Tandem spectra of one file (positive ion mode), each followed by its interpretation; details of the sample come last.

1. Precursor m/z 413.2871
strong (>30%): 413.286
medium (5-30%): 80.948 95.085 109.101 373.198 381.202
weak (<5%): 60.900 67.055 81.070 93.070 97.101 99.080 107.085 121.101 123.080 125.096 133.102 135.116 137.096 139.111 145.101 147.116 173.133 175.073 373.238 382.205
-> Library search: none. No confident formula. Small ions: 173.133 C13H17+, 145.101 C11H13+, 139.111 C9H15O+, 137.096 C9H13O+, 135.116 C10H15+, 133.102 C10H13+, 125.096 C8H13O+, 121.101 C9H13+, 109.101 C8H13+, 107.085 C8H11+, 99.080 C6H11O+, 97.101 C7H13+, 95.085 C7H11+, 93.070 C7H9+, 81.070 C6H9+, 67.055 C5H7+. RT 332 s.

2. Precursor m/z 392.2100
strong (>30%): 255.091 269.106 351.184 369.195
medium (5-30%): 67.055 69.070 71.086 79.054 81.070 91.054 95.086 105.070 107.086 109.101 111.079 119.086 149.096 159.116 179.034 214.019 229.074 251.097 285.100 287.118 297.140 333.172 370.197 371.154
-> Probably not a sample metabolite as such: iron adduct ion, FeC18H37N2O2Na+. RT 339 s.

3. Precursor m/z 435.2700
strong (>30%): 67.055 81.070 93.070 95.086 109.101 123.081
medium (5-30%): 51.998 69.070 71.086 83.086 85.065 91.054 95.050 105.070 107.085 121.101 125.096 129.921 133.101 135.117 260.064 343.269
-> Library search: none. No confident formula. Small ions: 135.117 C10H15+, 133.101 C10H13+, 125.096 C8H13O+, 123.081 C8H11O+, 121.101 C9H13+, 109.101 C8H13+, 107.085 C8H11+, 105.070 C8H9+, 95.086 C7H11+, 95.050 C6H7O+, 93.070 C7H9+, 91.054 C7H7+, 85.065 C5H9O+, 83.086 C6H11+, 81.070 C6H9+, 71.086 C5H11+, 69.070 C5H9+. Often a marker: 91.054 (benzyl or tropylium); isomers are possible. RT 340 s.

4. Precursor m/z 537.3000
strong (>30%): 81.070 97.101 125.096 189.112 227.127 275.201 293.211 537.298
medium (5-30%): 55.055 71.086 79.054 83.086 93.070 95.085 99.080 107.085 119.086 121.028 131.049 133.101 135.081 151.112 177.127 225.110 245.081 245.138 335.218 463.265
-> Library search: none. Formula candidates: C24H45N2O11+ 0.29. Small ions: 151.112 C10H15O+, 135.081 C9H11O+, 133.101 C10H13+, 131.049 C9H7O+, 125.096 C8H13O+, 119.086 C9H11+, 107.085 C8H11+, 99.080 C6H11O+, 97.101 C7H13+, 95.085 C7H11+, 93.070 C7H9+, 83.086 C6H11+, 81.070 C6H9+, 79.054 C6H7+, 71.086 C5H11+, 55.055 C4H7+. RT 332 s.

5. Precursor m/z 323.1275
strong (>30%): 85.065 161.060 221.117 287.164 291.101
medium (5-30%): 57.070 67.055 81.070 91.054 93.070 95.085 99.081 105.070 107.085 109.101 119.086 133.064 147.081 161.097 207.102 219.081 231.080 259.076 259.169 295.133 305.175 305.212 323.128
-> Best ion formula, uncertain: C20H19O4+. RT 335 s.
Assigned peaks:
  m/z 323.128 precursor
  m/z 295.133 C19H19O3+ loss of CO
  m/z 291.101 C19H15O3+ loss of CH4O
  m/z 259.076 C18H11O2+ loss of C2H8O2
  m/z 231.080 C17H11O+ loss of C3H8O3
  m/z 219.081 C16H11O+
  m/z 207.102 C12H15O3+
  m/z 161.097 C11H13O+
  m/z 161.060 C10H9O2+
  m/z 147.081 C10H11O+
  m/z 133.064 C9H9O+
  m/z 119.086 C9H11+
  m/z 109.101 C8H13+
  m/z 107.085 C8H11+
  m/z 105.070 C8H9+
  m/z 99.081 C6H11O+
  m/z 95.085 C7H11+
  m/z 93.070 C7H9+
  m/z 91.054 C7H7+
  m/z 85.065 C5H9O+
  m/z 81.070 C6H9+
  m/z 67.055 C5H7+
  m/z 57.070 C4H9+

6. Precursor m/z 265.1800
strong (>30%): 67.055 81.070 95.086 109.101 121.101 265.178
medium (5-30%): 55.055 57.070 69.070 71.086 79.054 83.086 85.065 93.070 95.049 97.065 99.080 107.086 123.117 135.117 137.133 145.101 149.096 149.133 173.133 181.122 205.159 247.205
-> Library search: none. Formula candidates: C16H25O3+ 0.59. If C16H25O3+: fragment formulas: 205.159 C14H21O+, 181.122 C11H17O2+, 173.133 C13H17+, 149.133 C11H17+, 149.096 C10H13O+, 145.101 C11H13+, 137.133 C10H17+, 135.117 C10H15+, 123.117 C9H15+, 121.101 C9H13+, 109.101 C8H13+, 107.086 C8H11+, 99.080 C6H11O+, 97.065 C6H9O+, 95.086 C7H11+, 95.049 C6H7O+, 93.070 C7H9+, 85.065 C5H9O+, 83.086 C6H11+, 81.070 C6H9+, 79.054 C6H7+, 71.086 C5H11+, 69.070 C5H9+, 67.055 C5H7+, 57.070 C4H9+, 55.055 C4H7+. RT 343 s.

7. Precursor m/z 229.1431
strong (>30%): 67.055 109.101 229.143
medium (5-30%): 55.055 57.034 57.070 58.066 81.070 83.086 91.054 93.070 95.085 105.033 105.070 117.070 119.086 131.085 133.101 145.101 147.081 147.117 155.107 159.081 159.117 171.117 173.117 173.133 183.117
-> Likely formula C12H20O4 ([M+H]+, ion C12H21O4+). RT 327 s.
Assigned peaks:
  m/z 229.143 precursor
  m/z 173.117 C9H17O3+ loss of C3H4O
  m/z 159.081 C11H11O+ loss of CH10O3
  m/z 155.107 C9H15O2+ loss of C3H6O2
  m/z 147.117 C11H15+ loss of CH6O4
  m/z 147.081 C10H11O+ loss of C2H10O3
  m/z 145.101 C11H13+ loss of CH8O4
  m/z 133.101 C10H13+ loss of C2H8O4
  m/z 131.085 C10H11+ loss of C2H10O4
  m/z 119.086 C9H11+
  m/z 117.070 C9H9+
  m/z 109.101 C8H13+
  m/z 105.070 C8H9+
  m/z 105.033 C7H5O+
  m/z 95.085 C7H11+
  m/z 93.070 C7H9+
  m/z 91.054 C7H7+
  m/z 83.086 C6H11+
  m/z 81.070 C6H9+
  m/z 67.055 C5H7+
  m/z 57.070 C4H9+
  m/z 57.034 C3H5O+
  m/z 55.055 C4H7+

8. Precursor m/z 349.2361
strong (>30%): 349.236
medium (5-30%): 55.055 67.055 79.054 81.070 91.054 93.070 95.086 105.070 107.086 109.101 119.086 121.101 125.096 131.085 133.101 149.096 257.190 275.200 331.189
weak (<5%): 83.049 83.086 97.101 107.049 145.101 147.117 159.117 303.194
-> Tentatively the lipid MG 18:4;O (C21H34O5, [M+H-H2O]+). RT 347 s.
Assigned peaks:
  m/z 349.236 precursor
  m/z 275.200 C18H27O2+ loss of C3H6O2
  m/z 257.190 C18H25O+ loss of C3H8O3
  m/z 159.117 C12H15+
  m/z 149.096 C10H13O+
  m/z 147.117 C11H15+
  m/z 145.101 C11H13+
  m/z 133.101 C10H13+
  m/z 131.085 C10H11+
  m/z 125.096 C8H13O+
  m/z 121.101 C9H13+
  m/z 119.086 C9H11+
  m/z 109.101 C8H13+
  m/z 107.086 C8H11+
  m/z 107.049 C7H7O+
  m/z 105.070 C8H9+
  m/z 97.101 C7H13+
  m/z 95.086 C7H11+
  m/z 93.070 C7H9+
  m/z 91.054 C7H7+
  m/z 83.086 C6H11+
  m/z 83.049 C5H7O+
  m/z 81.070 C6H9+
  m/z 79.054 C6H7+
  m/z 67.055 C5H7+
  m/z 55.055 C4H7+

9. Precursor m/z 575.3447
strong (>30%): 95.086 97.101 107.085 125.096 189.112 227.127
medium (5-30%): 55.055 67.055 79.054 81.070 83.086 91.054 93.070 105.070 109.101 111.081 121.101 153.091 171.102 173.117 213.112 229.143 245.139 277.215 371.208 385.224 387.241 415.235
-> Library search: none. Formula candidates: C33H48N2NaO5+ 0.10. Small ions: 173.117 C9H17O3+, 171.102 C9H15O3+, 153.091 C9H13O2+, 125.096 C8H13O+, 121.101 C9H13+, 111.081 C7H11O+, 109.101 C8H13+, 107.085 C8H11+, 105.070 C8H9+, 97.101 C7H13+, 95.086 C7H11+, 93.070 C7H9+, 91.054 C7H7+, 83.086 C6H11+, 81.070 C6H9+, 79.054 C6H7+, 67.055 C5H7+, 55.055 C4H7+. RT 332 s.

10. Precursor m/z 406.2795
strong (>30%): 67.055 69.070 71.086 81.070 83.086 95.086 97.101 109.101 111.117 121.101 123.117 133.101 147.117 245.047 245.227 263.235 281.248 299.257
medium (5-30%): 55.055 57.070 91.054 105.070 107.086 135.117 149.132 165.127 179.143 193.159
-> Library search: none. Formula candidates: C20H40NO7+ 0.59. The first would be C20H36O7 as [M+NH4]+. If C20H40NO7+: fragments: 281.248 C18H33O2+, 245.227 C18H29+, 193.159 C13H21O+, 179.143 C12H19O+, 165.127 C11H17O+, 149.132 C11H17+, 147.117 C11H15+, 135.117 C10H15+, 133.101 C10H13+, 123.117 C9H15+, 121.101 C9H13+, 111.117 C8H15+, 109.101 C8H13+, 107.086 C8H11+, 105.070 C8H9+, 97.101 C7H13+, 95.086 C7H11+, 91.054 C7H7+, 83.086 C6H11+, 81.070 C6H9+, 71.086 C5H11+, 69.070 C5H9+, 67.055 C5H7+, 57.070 C4H9+, 55.055 C4H7+. RT 327 s.

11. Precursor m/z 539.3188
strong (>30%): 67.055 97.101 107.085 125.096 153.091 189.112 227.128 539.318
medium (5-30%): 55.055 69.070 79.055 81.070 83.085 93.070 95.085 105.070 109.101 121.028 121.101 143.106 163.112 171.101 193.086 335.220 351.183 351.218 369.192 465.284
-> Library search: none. Formula candidates: C29H47O9+ 0.15. Small ions: 171.101 C9H15O3+, 163.112 C11H15O+, 153.091 C9H13O2+, 143.106 C8H15O2+, 125.096 C8H13O+, 121.101 C9H13+, 109.101 C8H13+, 107.085 C8H11+, 105.070 C8H9+, 97.101 C7H13+, 95.085 C7H11+, 93.070 C7H9+, 83.085 C6H11+, 81.070 C6H9+, 79.055 C6H7+, 69.070 C5H9+, 67.055 C5H7+, 55.055 C4H7+. RT 331 s.

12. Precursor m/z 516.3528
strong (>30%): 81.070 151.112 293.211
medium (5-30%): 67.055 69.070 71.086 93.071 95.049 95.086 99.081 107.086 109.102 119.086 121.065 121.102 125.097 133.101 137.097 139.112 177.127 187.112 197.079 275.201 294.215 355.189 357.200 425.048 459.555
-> Best ion formula, uncertain: C27H50NO8+. RT 344 s.
Assigned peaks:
  m/z 293.211 C18H29O3+
  m/z 275.201 C18H27O2+
  m/z 187.112 C13H15O+
  m/z 177.127 C12H17O+
  m/z 151.112 C10H15O+
  m/z 139.112 C9H15O+
  m/z 137.097 C9H13O+
  m/z 133.101 C10H13+
  m/z 125.097 C8H13O+
  m/z 121.102 C9H13+
  m/z 121.065 C8H9O+
  m/z 119.086 C9H11+
  m/z 109.102 C8H13+
  m/z 107.086 C8H11+
  m/z 99.081 C6H11O+
  m/z 95.086 C7H11+
  m/z 95.049 C6H7O+
  m/z 93.071 C7H9+
  m/z 81.070 C6H9+
  m/z 71.086 C5H11+
  m/z 69.070 C5H9+
  m/z 67.055 C5H7+

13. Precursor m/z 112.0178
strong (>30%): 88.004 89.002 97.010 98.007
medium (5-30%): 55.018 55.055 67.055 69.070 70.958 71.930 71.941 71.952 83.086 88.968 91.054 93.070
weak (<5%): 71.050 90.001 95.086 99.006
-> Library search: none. No confident formula. Small ions: 55.018 C3H3O+. RT 345 s.

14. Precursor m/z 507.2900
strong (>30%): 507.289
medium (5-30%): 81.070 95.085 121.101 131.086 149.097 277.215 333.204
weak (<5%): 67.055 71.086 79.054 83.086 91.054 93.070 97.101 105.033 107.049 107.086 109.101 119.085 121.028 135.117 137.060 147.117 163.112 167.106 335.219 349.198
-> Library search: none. No confident formula. Small ions: 147.117 C11H15+, 135.117 C10H15+, 131.086 C10H11+, 121.101 C9H13+, 119.085 C9H11+, 109.101 C8H13+, 107.086 C8H11+, 107.049 C7H7O+, 97.101 C7H13+, 95.085 C7H11+, 93.070 C7H9+, 91.054 C7H7+, 83.086 C6H11+, 81.070 C6H9+, 79.054 C6H7+, 71.086 C5H11+, 67.055 C5H7+. Often a marker: 91.054 (benzyl or tropylium); isomers are possible. RT 333 s.

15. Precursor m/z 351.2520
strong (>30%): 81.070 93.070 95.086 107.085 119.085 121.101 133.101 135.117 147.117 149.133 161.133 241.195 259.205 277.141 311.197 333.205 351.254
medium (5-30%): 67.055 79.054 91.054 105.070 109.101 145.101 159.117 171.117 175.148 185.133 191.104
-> Likely formula C21H34O4 ([M+H]+, ion C21H35O4+). RT 334 s.
Assigned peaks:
  m/z 351.254 precursor
  m/z 259.205 C18H27O+ loss of C3H8O3
  m/z 241.195 C18H25+
  m/z 185.133 C14H17+
  m/z 175.148 C13H19+
  m/z 171.117 C13H15+
  m/z 161.133 C12H17+
  m/z 159.117 C12H15+
  m/z 149.133 C11H17+
  m/z 147.117 C11H15+
  m/z 145.101 C11H13+
  m/z 135.117 C10H15+
  m/z 133.101 C10H13+
  m/z 121.101 C9H13+
  m/z 119.085 C9H11+
  m/z 109.101 C8H13+
  m/z 107.085 C8H11+
  m/z 105.070 C8H9+
  m/z 95.086 C7H11+
  m/z 93.070 C7H9+
  m/z 91.054 C7H7+
  m/z 81.070 C6H9+
  m/z 79.054 C6H7+
  m/z 67.055 C5H7+

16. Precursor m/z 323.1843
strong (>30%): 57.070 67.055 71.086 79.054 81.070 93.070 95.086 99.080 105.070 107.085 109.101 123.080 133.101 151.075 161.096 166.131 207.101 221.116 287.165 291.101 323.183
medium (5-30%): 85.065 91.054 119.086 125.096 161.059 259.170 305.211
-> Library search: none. No confident formula. Neutral losses: 2 H2O to 287.165, CH2O2 + H2O to 259.170. Small ions: 133.101 C10H13+, 125.096 C8H13O+, 123.080 C8H11O+, 119.086 C9H11+, 109.101 C8H13+, 107.085 C8H11+, 105.070 C8H9+, 99.080 C6H11O+, 95.086 C7H11+, 93.070 C7H9+, 91.054 C7H7+, 85.065 C5H9O+, 81.070 C6H9+, 79.054 C6H7+, 71.086 C5H11+, 67.055 C5H7+, 57.070 C4H9+. Often a marker: 91.054 (benzyl or tropylium); isomers are possible. RT 336 s.

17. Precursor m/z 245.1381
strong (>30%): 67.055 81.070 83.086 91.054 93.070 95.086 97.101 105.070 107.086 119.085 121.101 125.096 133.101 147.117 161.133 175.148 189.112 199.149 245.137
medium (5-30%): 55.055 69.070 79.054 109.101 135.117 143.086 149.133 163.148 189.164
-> Best ion formula, uncertain: C12H21O5+. A better scan would help confirm this. RT 350 s.
Assigned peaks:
  m/z 245.137 precursor
  m/z 189.112 C9H17O4+ loss of C3H4O
  m/z 149.133 C11H17+ loss of CH4O5
  m/z 147.117 C11H15+ loss of CH6O5
  m/z 143.086 C11H11+
  m/z 135.117 C10H15+
  m/z 133.101 C10H13+
  m/z 125.096 C8H13O+
  m/z 121.101 C9H13+
  m/z 119.085 C9H11+
  m/z 109.101 C8H13+
  m/z 107.086 C8H11+
  m/z 105.070 C8H9+
  m/z 97.101 C7H13+
  m/z 95.086 C7H11+
  m/z 93.070 C7H9+
  m/z 91.054 C7H7+
  m/z 83.086 C6H11+
  m/z 81.070 C6H9+
  m/z 79.054 C6H7+
  m/z 69.070 C5H9+
  m/z 67.055 C5H7+
  m/z 55.055 C4H7+

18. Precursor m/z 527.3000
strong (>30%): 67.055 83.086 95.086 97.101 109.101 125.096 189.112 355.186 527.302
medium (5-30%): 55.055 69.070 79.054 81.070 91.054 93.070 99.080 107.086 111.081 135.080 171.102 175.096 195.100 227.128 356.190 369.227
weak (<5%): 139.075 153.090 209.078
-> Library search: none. No confident formula. Small ions: 171.102 C9H15O3+, 135.080 C9H11O+, 125.096 C8H13O+, 111.081 C7H11O+, 109.101 C8H13+, 107.086 C8H11+, 99.080 C6H11O+, 97.101 C7H13+, 95.086 C7H11+, 93.070 C7H9+, 91.054 C7H7+, 83.086 C6H11+, 81.070 C6H9+, 79.054 C6H7+, 69.070 C5H9+, 67.055 C5H7+, 55.055 C4H7+. RT 341 s.

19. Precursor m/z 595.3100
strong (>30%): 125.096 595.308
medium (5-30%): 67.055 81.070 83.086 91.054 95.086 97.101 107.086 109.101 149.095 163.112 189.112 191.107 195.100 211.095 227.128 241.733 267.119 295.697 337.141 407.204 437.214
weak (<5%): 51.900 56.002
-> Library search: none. No confident formula. Small ions: 125.096 C8H13O+, 109.101 C8H13+, 107.086 C8H11+, 97.101 C7H13+, 95.086 C7H11+, 91.054 C7H7+, 83.086 C6H11+, 81.070 C6H9+, 67.055 C5H7+. Often a marker: 91.054 (benzyl or tropylium); isomers are possible. RT 344 s.

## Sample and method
MS platform: Q Exactive
Preparation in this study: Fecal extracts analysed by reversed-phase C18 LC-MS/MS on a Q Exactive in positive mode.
Run details: run type: medium control
Study: ONR Primary - Rat - fecal
Repository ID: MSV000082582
